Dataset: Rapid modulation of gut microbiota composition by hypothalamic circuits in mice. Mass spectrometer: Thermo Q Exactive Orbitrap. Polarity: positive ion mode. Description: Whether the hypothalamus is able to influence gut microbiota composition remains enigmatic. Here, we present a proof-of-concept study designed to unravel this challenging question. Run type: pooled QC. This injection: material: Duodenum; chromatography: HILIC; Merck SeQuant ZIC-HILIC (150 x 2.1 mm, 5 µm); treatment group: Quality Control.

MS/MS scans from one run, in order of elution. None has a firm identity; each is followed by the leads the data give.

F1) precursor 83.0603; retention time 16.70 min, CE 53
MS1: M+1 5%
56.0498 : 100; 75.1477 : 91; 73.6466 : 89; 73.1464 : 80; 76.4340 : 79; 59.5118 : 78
Composition C4H7N2+; not identified further. This scan alone may not settle the call. Some main peaks are unassigned, so the spectrum may be mixed.

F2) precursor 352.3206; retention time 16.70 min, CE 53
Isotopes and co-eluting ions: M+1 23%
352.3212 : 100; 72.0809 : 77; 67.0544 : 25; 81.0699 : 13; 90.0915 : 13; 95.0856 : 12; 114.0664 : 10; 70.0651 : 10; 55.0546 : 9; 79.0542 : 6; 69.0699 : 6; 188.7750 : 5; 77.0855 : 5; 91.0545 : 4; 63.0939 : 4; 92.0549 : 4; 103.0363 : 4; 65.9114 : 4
[M+H]+ of C22H41NO2; a weak lead is 2-(dimethylamino)ethyl (9Z,12Z)-octadeca-9,12-dienoate, CCCCCC=CCC=CCCCCCCCC(=O)OCCN(C)C or something close to it. Estimated probability 0.55.
Ranked candidates for C22H41NO2 [M+H]+: 2-(dimethylamino)ethyl (9Z,12Z)-octadeca-9,12-dienoate, CCCCCC=CCC=CCCCCCCCC(=O)OCCN(C)C, p=0.55; N-(1-hydroxybutan-2-yl)octadeca-9,12-dienamide, CCCCCC=CCC=CCCCCCCCC(=O)NC(CC)CO, p=0.05; not listed, p=0.40
Peak formulas, by exact mass: 352.3212: C22H42NO2+ (precursor); 95.0856: C7H11+; 91.0545: C7H7+; 90.0915: C4H12NO+; 81.0699: C6H9+; 79.0542: C6H7+; 72.0809: C4H10N+; 70.0651: C4H8N+; 69.0699: C5H9+; 67.0544: C5H7+; 55.0546: C4H7+

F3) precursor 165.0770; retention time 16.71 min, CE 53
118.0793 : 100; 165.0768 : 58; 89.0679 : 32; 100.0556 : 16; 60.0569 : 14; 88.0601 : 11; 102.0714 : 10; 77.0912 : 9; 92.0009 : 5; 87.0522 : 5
Ion formula probably C7H9N4O+. The call may need more than this one scan. Some main peaks are unassigned, so the spectrum may be mixed. The spectrum may be mixed.
